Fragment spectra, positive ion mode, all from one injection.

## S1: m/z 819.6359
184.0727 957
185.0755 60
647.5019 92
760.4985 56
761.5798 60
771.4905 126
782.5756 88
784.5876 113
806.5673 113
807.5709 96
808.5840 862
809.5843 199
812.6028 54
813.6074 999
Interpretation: Ion formula probably C48H88N2O6P+. Eluted at 392 s.

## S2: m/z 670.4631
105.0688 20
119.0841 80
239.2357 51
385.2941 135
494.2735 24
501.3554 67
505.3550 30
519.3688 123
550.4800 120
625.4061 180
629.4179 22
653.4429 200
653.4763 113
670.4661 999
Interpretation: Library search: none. Ranked ion formulas (unconfirmed): C40H64NO7+ 0.08. Precursor loses C2H7N to 625.4061. Eluted at 303 s.

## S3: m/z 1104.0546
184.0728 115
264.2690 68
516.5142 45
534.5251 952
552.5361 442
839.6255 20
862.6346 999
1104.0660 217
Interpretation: Ion formula probably C70H139N2O6+. Some main peaks are unassigned, so the spectrum may be mixed. Eluted at 435 s.

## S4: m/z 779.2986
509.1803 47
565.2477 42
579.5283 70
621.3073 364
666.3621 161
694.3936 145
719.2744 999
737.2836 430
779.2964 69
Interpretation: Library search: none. No confident formula. Precursor loses C2H2O to 737.2836, C2H4O2 to 719.2744. Eluted at 288 s.

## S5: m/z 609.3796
59.0611 93 C2H7N2+
327.0753 135
383.1395 262 C22H24O4P+
439.2015 723 C26H32O4P+
495.2633 485 C30H40O4P+
551.3257 999 C34H48O4P+ (C2H6N2 lost)
568.3496 68 C34H51NO4P+ (C2H3N lost)
609.3781 417 precursor
Interpretation: Ion formula probably C36H54N2O4P+. This ion alone may not settle the call. Estimated probability 0.83. Eluted at 342 s.

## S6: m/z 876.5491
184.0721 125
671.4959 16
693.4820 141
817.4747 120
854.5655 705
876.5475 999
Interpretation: Ion formula probably C50H80NNaO8P+. This scan alone may not settle the call. Eluted at 349 s.

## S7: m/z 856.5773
184.0733 129
651.5347 13
673.5165 137
794.6046 379
797.5070 165 C45H75NaO8P+ (C3H9N lost)
856.5830 999 precursor
Interpretation: Ion formula probably C48H84NNaO8P+. This scan alone may not settle the call. Estimated probability 0.71. Eluted at 407 s.

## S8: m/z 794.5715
184.0726 536 C5H15NO4P+
653.5500 999 C43H73O4+
790.6160 212
Interpretation: Ion formula probably C45H81NO8P+. Class: Glycerophospholipids. Estimated probability 0.89. Eluted at 438 s.

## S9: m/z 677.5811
59.0616 231
264.2677 570 C18H34N+
282.2757 196
292.2983 124 C20H38N+
310.3100 136 C20H40NO+
520.4800 109
544.5430 104 C37H70NO+
562.5547 999 C37H72NO2+
565.5659 497 C36H73N2O2+
579.5337 228 C37H71O4+ (C4H6N2O lost)
580.5402 210
580.5698 170 C40H72N2+•
617.1782 506
677.5826 736 precursor
Interpretation: [M+H-H2O]+ of C41H78N2O6; probably CCCCCCCCCCCCCC=CC(O)C(CNC1C=C(CO)C(O)C(O)C1O)NC(=O)CCCCCCCCCCCCCCC or a near isomer. Estimated probability 0.70. Eluted at 467 s.
Candidates for C41H78N2O6 [M+H-H2O]+, with the chance of each: CCCCCCCCCCCCCC=CC(O)C(CNC1C=C(CO)C(O)C(O)C1O)NC(=O)CCCCCCCCCCCCCCC, p=70%; not listed, p=30%

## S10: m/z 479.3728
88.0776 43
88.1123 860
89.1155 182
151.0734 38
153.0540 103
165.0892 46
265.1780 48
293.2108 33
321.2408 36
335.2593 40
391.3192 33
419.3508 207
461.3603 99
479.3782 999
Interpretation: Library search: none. No confident formula. Precursor loses H2O to 461.3603, C2H4O2 to 419.3508. Small ions: 88.1123 C5H14N+. Eluted at 253 s.

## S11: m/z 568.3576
327.0774 86 C18H16O4P+
383.1396 162 C22H24O4P+
439.2021 447 C26H32O4P+
495.2634 397 C30H40O4P+ (C4H11N lost)
551.3260 999 C34H48O4P+ (NH3 lost)
568.3494 58 precursor
Interpretation: Ion C34H51NO4P+, likely [M+NH4]+ of C34H47O4P; structure open. Estimated probability 0.90. Eluted at 342 s.
Candidates for C34H47O4P [M+NH4]+, with the chance of each: bis(2,4-ditert-butylphenyl) phenyl phosphate, CC(C)(C)c1ccc(OP(=O)(Oc2ccccc2)Oc2ccc(C(C)(C)C)cc2C(C)(C)C)c(C(C)(C)C)c1, p=22%; CC(C)(C)c1ccc(OP(=O)(Oc2ccc(C(C)(C)C)cc2)Oc2ccc(C(C)(C)C)cc2C(C)(C)C)cc1 (in silico), p=12%; not listed, p=66%

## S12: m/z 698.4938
119.0849 236 C9H11+
413.3242 29
547.3979 47 C33H55O6+
681.4704 999 C42H65O7+ (NH3 lost)
698.4964 410 precursor
Interpretation: Ion formula probably C42H68NO7+. Estimated probability 0.58. Eluted at 370 s.
Candidates for C42H64O7 [M+NH4]+, with the chance of each: CCCCCCCCCCCCCCCCCC(=O)OCC(O)C1OC(c2ccc(C)c(C)c2)OC2COC(c3ccc(C)c(C)c3)OC21, p=14%; not listed, p=86%

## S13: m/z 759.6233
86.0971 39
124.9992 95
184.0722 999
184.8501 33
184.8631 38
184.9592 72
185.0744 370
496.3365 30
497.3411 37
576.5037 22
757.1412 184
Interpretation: A weak lead: SM 37:3;O2, C42H81N2O6P, [M+NH4]+. The selected precursor is its M+1 isotope peak. Estimated probability 0.53. Eluted at 377 s.

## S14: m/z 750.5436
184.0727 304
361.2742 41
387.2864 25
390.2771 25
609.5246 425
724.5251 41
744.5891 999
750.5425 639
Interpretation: Ion formula C43H77NO7P+; adduct and structure open. Eluted at 406 s.

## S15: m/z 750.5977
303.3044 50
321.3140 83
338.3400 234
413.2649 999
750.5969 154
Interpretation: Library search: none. Ranked ion formulas (unconfirmed): C41H85NO8P+ 0.43. Eluted at 273 s.

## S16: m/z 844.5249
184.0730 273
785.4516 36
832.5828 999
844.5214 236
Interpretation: Ion formula probably C46H80KNO8P+. This ion alone may not settle the call. Some main peaks are unassigned, so the spectrum may be mixed. Eluted at 369 s.

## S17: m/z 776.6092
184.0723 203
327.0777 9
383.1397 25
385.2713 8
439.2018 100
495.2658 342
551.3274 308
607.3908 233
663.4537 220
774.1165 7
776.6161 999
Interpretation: Ion formula probably C43H87NO8P+. Eluted at 460 s.

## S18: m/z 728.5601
294.3151 18
307.2986 22 C21H39O+
337.2730 483 C21H37O3+
392.2913 227
460.2809 31 C23H43NO6P+
466.3275 11
587.5385 135 C39H71O3+
710.5482 19
728.5579 999 precursor
Interpretation: A weak lead: PE O-36:3, C41H78NO7P, [M+H]+. Estimated probability 0.52. Eluted at 447 s.

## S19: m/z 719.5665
184.0724 554 C5H15NO4P+
689.5568 438 C38H78N2O6P+ (CH2O lost)
719.5685 999 precursor
Interpretation: Ion C39H80N2O7P+, likely [M+H]+ of C39H79N2O7P; structure open. Estimated probability 0.83. Eluted at 339 s.

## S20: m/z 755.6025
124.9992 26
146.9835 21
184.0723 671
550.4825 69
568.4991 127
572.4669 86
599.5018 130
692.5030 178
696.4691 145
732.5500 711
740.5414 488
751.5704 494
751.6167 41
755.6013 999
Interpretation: Ion formula probably C43H84N2O6P+. Eluted at 368 s.

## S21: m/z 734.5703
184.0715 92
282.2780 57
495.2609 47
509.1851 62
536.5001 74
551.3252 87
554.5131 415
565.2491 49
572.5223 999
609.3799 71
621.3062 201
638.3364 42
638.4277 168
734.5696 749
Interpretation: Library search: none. Ranked ion formulas (unconfirmed): C40H81NO8P+ 0.46. Eluted at 343 s.

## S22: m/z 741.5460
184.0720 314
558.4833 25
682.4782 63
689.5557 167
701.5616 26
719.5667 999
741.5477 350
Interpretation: Ion formula probably C39H79N2NaO7P+. Some main peaks are unassigned, so the spectrum may be mixed. Eluted at 340 s.

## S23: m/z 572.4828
127.1107 22
155.1419 61 C10H19O+
327.2521 71 C19H35O4+
355.2838 414 C21H39O4+
383.3144 999 C23H43O4+
411.3445 546 C25H47O4+
572.4865 747 precursor
Interpretation: Ion C33H66NO6+, likely [M+NH4]+ of C33H62O6; structure open. Class: Glycerolipids. Estimated probability 0.99. Eluted at 436 s.

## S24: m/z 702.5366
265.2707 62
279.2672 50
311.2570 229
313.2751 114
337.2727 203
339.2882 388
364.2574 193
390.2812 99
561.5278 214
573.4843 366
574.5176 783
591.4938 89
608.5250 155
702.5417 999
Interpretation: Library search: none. Ranked ion formulas (unconfirmed): C41H72N3O6+ 0.10. Eluted at 434 s.

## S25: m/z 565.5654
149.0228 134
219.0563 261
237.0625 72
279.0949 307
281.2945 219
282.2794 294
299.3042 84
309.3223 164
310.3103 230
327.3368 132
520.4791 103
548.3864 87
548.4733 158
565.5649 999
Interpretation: Ion formula probably C36H73N2O2+. This scan alone may not settle the call. Eluted at 467 s.

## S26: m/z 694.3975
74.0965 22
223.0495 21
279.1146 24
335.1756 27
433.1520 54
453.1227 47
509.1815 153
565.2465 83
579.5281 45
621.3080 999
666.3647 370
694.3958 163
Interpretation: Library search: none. Ranked ion formulas (unconfirmed): C37H60NO9S+ 0.15. Precursor loses C2H4 to 666.3647. Eluted at 288 s.

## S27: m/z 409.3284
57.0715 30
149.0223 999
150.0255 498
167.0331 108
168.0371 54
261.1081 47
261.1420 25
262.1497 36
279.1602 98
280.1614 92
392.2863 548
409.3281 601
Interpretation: Ion formula C23H46NaO4+; adduct and structure open. This ion alone may not settle the call. Eluted at 243 s.

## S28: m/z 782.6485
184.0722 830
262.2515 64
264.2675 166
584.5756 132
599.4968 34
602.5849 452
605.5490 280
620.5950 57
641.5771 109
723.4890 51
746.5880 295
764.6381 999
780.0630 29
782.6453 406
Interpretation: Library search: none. No confident formula. Precursor loses H2O to 764.6381, C6H12O6 to 602.5849. Eluted at 450 s.

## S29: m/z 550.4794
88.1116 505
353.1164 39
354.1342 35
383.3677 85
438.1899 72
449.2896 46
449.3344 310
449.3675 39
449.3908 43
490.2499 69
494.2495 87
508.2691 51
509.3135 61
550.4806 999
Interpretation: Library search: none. No confident formula. Small ions: 88.1116 C5H14N+. Eluted at 303 s.

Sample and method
Organism or sample type: Mus musculus
This injection: material: plasma; time: 10 months; treatment: maternal Western diet plus BPA
Dataset: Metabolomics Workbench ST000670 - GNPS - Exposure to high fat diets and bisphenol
